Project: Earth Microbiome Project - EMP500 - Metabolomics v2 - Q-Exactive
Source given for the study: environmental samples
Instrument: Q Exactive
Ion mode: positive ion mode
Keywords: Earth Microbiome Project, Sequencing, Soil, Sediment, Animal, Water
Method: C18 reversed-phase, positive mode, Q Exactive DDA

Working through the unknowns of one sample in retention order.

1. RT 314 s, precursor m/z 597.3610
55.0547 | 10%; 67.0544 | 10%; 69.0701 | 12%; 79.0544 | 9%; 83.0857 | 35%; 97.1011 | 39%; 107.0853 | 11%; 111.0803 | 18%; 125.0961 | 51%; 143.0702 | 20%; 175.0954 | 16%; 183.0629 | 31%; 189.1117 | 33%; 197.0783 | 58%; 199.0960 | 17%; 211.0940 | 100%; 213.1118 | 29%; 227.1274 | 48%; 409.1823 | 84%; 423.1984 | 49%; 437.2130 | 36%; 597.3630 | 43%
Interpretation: Ion C30H54NaO10+, likely [M+Na]+ of C30H54O10; structure open. A better scan would help confirm this.
Assigned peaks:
- 55.0547 = C4H7+
- 67.0544 = C5H7+
- 69.0701 = C5H9+
- 79.0544 = C6H7+
- 83.0857 = C6H11+
- 97.1011 = C7H13+
- 107.0853 = C8H11+
- 111.0803 = C7H11O+
- 125.0961 = C8H13O+
- 143.0702 = C7H11O3+
- 183.0629 = C7H12NaO4+
- 189.1117 = C9H17O4+
- 197.0783 = C8H14NaO4+
- 199.0960 = C10H15O4+
- 211.0940 = C9H16NaO4+
- 213.1118 = C11H17O4+
- 227.1274 = C12H19O4+
- 409.1823 = C19H30NaO8+
- 423.1984 = C20H32NaO8+
- 437.2130 = C21H34NaO8+
- 597.3630 = precursor

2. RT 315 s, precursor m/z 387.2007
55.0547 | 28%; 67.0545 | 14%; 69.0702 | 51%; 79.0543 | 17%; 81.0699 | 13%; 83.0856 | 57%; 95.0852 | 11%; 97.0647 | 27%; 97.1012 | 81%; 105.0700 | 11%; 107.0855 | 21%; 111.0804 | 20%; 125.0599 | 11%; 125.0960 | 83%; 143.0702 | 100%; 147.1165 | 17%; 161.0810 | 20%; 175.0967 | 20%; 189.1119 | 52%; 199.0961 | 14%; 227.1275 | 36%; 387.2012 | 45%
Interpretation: Ion C19H31O8+, likely [M+H]+ of C19H30O8; structure open.
Assigned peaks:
- 55.0547 = C4H7+
- 67.0545 = C5H7+
- 69.0702 = C5H9+
- 79.0543 = C6H7+
- 81.0699 = C6H9+
- 83.0856 = C6H11+
- 95.0852 = C7H11+
- 97.0647 = C6H9O+
- 97.1012 = C7H13+
- 105.0700 = C8H9+
- 107.0855 = C8H11+
- 111.0804 = C7H11O+
- 125.0599 = C7H9O2+
- 125.0960 = C8H13O+
- 143.0702 = C7H11O3+
- 147.1165 = C11H15+
- 161.0810 = C7H13O4+
- 175.0967 = C8H15O4+
- 189.1119 = C9H17O4+
- 199.0961 = C10H15O4+
- 227.1275 = C12H19O4+
- 387.2012 = precursor

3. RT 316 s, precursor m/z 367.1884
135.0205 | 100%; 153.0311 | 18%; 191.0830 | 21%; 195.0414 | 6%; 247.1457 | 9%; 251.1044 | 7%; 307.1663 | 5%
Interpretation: Formula candidates: C16H32O7P+, score 0.16. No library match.

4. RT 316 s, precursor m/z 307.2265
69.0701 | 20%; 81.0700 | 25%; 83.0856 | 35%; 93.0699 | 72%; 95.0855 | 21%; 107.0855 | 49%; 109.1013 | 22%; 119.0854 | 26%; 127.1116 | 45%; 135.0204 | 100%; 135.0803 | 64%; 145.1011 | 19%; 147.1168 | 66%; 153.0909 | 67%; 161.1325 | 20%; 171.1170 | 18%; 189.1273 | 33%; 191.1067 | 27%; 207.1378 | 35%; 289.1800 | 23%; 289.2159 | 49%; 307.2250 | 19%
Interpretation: Ion C19H31O3+, likely [M+H]+ of C19H30O3; structure open.
Assigned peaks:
- 69.0701 = C5H9+
- 81.0700 = C6H9+
- 83.0856 = C6H11+
- 93.0699 = C7H9+
- 95.0855 = C7H11+
- 107.0855 = C8H11+
- 109.1013 = C8H13+
- 119.0854 = C9H11+
- 127.1116 = C8H15O+
- 135.0803 = C9H11O+
- 145.1011 = C11H13+
- 147.1168 = C11H15+
- 153.0909 = C9H13O2+
- 161.1325 = C12H17+
- 189.1273 = C13H17O+
- 191.1067 = C12H15O2+
- 207.1378 = C13H19O2+
- 289.2159 = C19H29O2+ (H2O lost)
- 307.2250 = precursor

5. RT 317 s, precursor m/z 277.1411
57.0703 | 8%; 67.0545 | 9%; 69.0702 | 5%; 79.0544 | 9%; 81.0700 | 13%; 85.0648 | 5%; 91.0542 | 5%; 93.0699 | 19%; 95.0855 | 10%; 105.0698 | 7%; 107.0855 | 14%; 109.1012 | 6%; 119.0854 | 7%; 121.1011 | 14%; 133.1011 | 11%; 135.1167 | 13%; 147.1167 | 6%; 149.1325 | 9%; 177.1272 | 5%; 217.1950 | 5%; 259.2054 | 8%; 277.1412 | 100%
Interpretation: Ion C14H22NaO4+, likely [M+Na]+ of C14H22O4; structure open.
Assigned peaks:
- 57.0703 = C4H9+
- 67.0545 = C5H7+
- 69.0702 = C5H9+
- 79.0544 = C6H7+
- 81.0700 = C6H9+
- 85.0648 = C5H9O+
- 91.0542 = C7H7+
- 93.0699 = C7H9+
- 95.0855 = C7H11+
- 105.0698 = C8H9+
- 107.0855 = C8H11+
- 109.1012 = C8H13+
- 119.0854 = C9H11+
- 121.1011 = C9H13+
- 133.1011 = C10H13+
- 135.1167 = C10H15+
- 147.1167 = C11H15+
- 149.1325 = C11H17+
- 177.1272 = C12H17O+
- 277.1412 = precursor

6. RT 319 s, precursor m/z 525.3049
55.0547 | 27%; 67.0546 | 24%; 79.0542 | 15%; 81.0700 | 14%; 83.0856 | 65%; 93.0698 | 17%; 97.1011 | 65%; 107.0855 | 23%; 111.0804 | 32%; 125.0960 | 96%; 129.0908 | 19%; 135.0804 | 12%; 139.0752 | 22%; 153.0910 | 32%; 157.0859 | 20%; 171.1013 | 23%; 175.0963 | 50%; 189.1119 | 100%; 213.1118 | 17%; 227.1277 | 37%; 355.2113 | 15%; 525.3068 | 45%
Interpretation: Tentative composition C28H45O9+. Another ion of the same compound would help confirm this.
Assigned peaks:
- 55.0547 = C4H7+
- 67.0546 = C5H7+
- 79.0542 = C6H7+
- 81.0700 = C6H9+
- 83.0856 = C6H11+
- 93.0698 = C7H9+
- 97.1011 = C7H13+
- 107.0855 = C8H11+
- 111.0804 = C7H11O+
- 125.0960 = C8H13O+
- 129.0908 = C7H13O2+
- 135.0804 = C9H11O+
- 139.0752 = C8H11O2+
- 153.0910 = C9H13O2+
- 157.0859 = C8H13O3+
- 171.1013 = C9H15O3+
- 175.0963 = C8H15O4+
- 189.1119 = C9H17O4+
- 213.1118 = C11H17O4+
- 227.1277 = C12H19O4+
- 355.2113 = C19H31O6+
- 525.3068 = precursor

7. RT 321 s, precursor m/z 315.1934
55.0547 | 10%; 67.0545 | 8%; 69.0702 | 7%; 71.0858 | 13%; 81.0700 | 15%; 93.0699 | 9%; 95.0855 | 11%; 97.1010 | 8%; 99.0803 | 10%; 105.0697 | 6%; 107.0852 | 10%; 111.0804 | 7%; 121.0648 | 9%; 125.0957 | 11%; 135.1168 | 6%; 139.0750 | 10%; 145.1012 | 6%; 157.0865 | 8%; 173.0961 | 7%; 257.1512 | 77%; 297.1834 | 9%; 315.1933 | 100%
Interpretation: Tentative composition C18H28NaO3+.
Assigned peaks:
- 55.0547 = C4H7+
- 67.0545 = C5H7+
- 69.0702 = C5H9+
- 71.0858 = C5H11+
- 81.0700 = C6H9+
- 93.0699 = C7H9+
- 95.0855 = C7H11+
- 97.1010 = C7H13+
- 99.0803 = C6H11O+
- 105.0697 = C8H9+
- 107.0852 = C8H11+
- 111.0804 = C7H11O+
- 121.0648 = C8H9O+
- 125.0957 = C8H13O+
- 135.1168 = C10H15+
- 139.0750 = C8H11O2+
- 145.1012 = C11H13+
- 157.0865 = C8H13O3+
- 173.0961 = C12H13O+
- 257.1512 = C15H22NaO2+ (C3H6O lost)
- 315.1933 = precursor

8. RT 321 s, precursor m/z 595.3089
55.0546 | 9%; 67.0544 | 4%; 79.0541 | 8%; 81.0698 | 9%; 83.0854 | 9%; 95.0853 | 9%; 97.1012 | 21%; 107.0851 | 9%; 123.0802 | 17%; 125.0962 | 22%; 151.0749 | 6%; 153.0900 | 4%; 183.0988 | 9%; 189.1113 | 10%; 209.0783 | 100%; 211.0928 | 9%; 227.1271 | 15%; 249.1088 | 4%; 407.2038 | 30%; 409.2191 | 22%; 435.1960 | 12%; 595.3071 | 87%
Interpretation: By mass alone: 125.0962 C8H13O+, 123.0802 C8H11O+, 107.0851 C8H11+, 97.1012 C7H13+, 95.0853 C7H11+, 83.0854 C6H11+, 81.0698 C6H9+, 79.0541 C6H7+, 55.0546 C4H7+. No formula scored well. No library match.

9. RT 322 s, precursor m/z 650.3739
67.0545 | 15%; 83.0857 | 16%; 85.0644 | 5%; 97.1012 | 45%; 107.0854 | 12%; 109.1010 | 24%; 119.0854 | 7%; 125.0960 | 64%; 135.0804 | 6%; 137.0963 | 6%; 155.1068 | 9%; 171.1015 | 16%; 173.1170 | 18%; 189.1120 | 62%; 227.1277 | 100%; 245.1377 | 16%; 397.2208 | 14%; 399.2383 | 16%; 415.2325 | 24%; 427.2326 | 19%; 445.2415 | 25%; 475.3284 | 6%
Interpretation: Tentative composition C31H56NO13+.
Assigned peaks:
- 67.0545 = C5H7+
- 83.0857 = C6H11+
- 85.0644 = C5H9O+
- 97.1012 = C7H13+
- 107.0854 = C8H11+
- 109.1010 = C8H13+
- 119.0854 = C9H11+
- 125.0960 = C8H13O+
- 135.0804 = C9H11O+
- 137.0963 = C9H13O+
- 155.1068 = C9H15O2+
- 171.1015 = C9H15O3+
- 173.1170 = C9H17O3+
- 189.1120 = C9H17O4+
- 227.1277 = C12H19O4+
- 245.1377 = C12H21O5+
- 397.2208 = C21H33O7+
- 399.2383 = C21H35O7+
- 415.2325 = C21H35O8+
- 427.2326 = C22H35O8+
- 445.2415 = C22H37O9+

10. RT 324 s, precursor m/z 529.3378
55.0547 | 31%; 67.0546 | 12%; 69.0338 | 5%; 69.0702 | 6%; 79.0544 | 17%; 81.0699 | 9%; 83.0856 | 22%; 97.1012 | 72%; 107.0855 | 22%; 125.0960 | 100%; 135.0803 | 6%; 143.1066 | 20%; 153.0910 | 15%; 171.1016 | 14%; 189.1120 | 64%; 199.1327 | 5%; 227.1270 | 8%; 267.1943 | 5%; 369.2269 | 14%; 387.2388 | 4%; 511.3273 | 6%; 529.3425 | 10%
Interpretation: Formula candidates: C28H49O9+, score 0.68; C29H45N4O5+, score 0.25. Top candidate: [M+H]+ of C28H48O9. If C28H49O9+: peaks explained: 511.3273 C28H47O8+, 369.2269 C20H33O6+, 267.1943 C16H27O3+, 227.1270 C12H19O4+, 199.1327 C11H19O3+, 189.1120 C9H17O4+, 171.1016 C9H15O3+, 153.0910 C9H13O2+, 143.1066 C8H15O2+, 135.0803 C9H11O+, 125.0960 C8H13O+, 107.0855 C8H11+, 97.1012 C7H13+, 83.0856 C6H11+, 81.0699 C6H9+, 79.0544 C6H7+, 69.0702 C5H9+, 69.0338 C4H5O+, 67.0546 C5H7+, 55.0547 C4H7+. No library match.

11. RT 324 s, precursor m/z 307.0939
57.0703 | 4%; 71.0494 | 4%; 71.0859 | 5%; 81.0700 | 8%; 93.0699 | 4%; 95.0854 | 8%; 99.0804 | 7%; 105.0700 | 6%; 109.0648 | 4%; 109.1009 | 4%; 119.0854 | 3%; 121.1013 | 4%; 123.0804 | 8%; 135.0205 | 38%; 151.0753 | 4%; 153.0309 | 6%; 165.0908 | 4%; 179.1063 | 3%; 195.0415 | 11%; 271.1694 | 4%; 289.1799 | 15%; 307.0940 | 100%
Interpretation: Ion C17H16NaO4+, likely [M+Na]+ of C17H16O4; structure open.
Assigned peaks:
- 57.0703 = C4H9+
- 71.0494 = C4H7O+
- 71.0859 = C5H11+
- 81.0700 = C6H9+
- 93.0699 = C7H9+
- 95.0854 = C7H11+
- 99.0804 = C6H11O+
- 105.0700 = C8H9+
- 109.0648 = C7H9O+
- 119.0854 = C9H11+
- 121.1013 = C9H13+
- 123.0804 = C8H11O+
- 151.0753 = C9H11O2+
- 153.0309 = C9H6NaO+
- 165.0908 = C10H13O2+
- 195.0415 = C11H8NaO2+
- 307.0940 = precursor

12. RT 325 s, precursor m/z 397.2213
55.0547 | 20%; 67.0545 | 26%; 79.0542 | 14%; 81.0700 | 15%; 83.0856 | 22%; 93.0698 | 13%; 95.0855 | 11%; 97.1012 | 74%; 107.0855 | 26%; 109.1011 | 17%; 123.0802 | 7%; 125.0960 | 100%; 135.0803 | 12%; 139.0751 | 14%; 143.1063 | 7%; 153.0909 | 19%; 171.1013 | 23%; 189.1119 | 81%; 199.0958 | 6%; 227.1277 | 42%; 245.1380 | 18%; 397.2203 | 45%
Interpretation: Tentative composition C21H33O7+. Another ion of the same compound would help confirm this.
Assigned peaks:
- 55.0547 = C4H7+
- 67.0545 = C5H7+
- 79.0542 = C6H7+
- 81.0700 = C6H9+
- 83.0856 = C6H11+
- 93.0698 = C7H9+
- 95.0855 = C7H11+
- 97.1012 = C7H13+
- 107.0855 = C8H11+
- 109.1011 = C8H13+
- 123.0802 = C8H11O+
- 125.0960 = C8H13O+
- 135.0803 = C9H11O+
- 139.0751 = C8H11O2+
- 143.1063 = C8H15O2+
- 153.0909 = C9H13O2+
- 171.1013 = C9H15O3+
- 189.1119 = C9H17O4+
- 199.0958 = C10H15O4+
- 227.1277 = C12H19O4+
- 245.1380 = C12H21O5+
- 397.2203 = precursor

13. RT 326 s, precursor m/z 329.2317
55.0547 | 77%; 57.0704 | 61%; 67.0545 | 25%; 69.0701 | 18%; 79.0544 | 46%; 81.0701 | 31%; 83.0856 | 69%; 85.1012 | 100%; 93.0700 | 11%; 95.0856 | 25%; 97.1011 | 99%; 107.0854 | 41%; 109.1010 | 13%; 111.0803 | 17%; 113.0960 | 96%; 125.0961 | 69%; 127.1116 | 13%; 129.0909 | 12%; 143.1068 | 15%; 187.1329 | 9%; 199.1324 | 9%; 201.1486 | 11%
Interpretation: Formula candidates: C18H33O5+, score 0.84. Top candidate: [M+H]+ of C18H32O5. If C18H33O5+: peaks explained: 201.1486 C11H21O3+, 199.1324 C11H19O3+, 187.1329 C10H19O3+, 143.1068 C8H15O2+, 129.0909 C7H13O2+, 127.1116 C8H15O+, 125.0961 C8H13O+, 113.0960 C7H13O+, 111.0803 C7H11O+, 109.1010 C8H13+, 107.0854 C8H11+, 97.1011 C7H13+, 95.0856 C7H11+, 93.0700 C7H9+, 85.1012 C6H13+, 83.0856 C6H11+, 81.0701 C6H9+, 79.0544 C6H7+, 69.0701 C5H9+, 67.0545 C5H7+, 57.0704 C4H9+, 55.0547 C4H7+. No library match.

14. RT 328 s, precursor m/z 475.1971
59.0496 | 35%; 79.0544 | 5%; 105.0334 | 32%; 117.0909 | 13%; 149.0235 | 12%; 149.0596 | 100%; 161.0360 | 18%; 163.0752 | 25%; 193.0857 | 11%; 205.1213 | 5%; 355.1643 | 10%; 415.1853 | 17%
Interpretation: Ion C25H31O9+, likely [M+H]+ of C25H30O9; structure open. A better scan would help confirm this.
Candidates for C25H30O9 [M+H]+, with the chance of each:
- O=C(OCCOCCOCCOCCOCCOC(=O)c1ccccc1)C(=O)c1ccccc1: 10%
- something else: 90%
Assigned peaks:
- 59.0496 = C3H7O+
- 79.0544 = C6H7+
- 105.0334 = C7H5O+
- 117.0909 = C6H13O2+
- 149.0235 = C8H5O3+
- 149.0596 = C9H9O2+
- 163.0752 = C10H11O2+
- 193.0857 = C11H13O3+
- 205.1213 = C13H17O2+

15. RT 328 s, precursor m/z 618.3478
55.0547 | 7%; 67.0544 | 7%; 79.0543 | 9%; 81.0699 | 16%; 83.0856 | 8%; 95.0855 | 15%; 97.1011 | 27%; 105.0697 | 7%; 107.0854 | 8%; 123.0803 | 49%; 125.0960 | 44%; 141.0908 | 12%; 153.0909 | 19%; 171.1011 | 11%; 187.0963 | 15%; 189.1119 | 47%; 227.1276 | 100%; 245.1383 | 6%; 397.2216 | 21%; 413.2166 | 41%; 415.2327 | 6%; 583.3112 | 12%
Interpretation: Tentative composition C30H52NO12+. Another ion of the same compound would help confirm this.
Assigned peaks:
- 55.0547 = C4H7+
- 67.0544 = C5H7+
- 79.0543 = C6H7+
- 81.0699 = C6H9+
- 83.0856 = C6H11+
- 95.0855 = C7H11+
- 97.1011 = C7H13+
- 105.0697 = C8H9+
- 107.0854 = C8H11+
- 123.0803 = C8H11O+
- 125.0960 = C8H13O+
- 141.0908 = C8H13O2+
- 153.0909 = C9H13O2+
- 171.1011 = C9H15O3+
- 187.0963 = C9H15O4+
- 189.1119 = C9H17O4+
- 227.1276 = C12H19O4+
- 245.1383 = C12H21O5+
- 397.2216 = C21H33O7+
- 413.2166 = C21H33O8+
- 415.2327 = C21H35O8+
- 583.3112 = C30H47O11+ (H2O + NH3 lost)
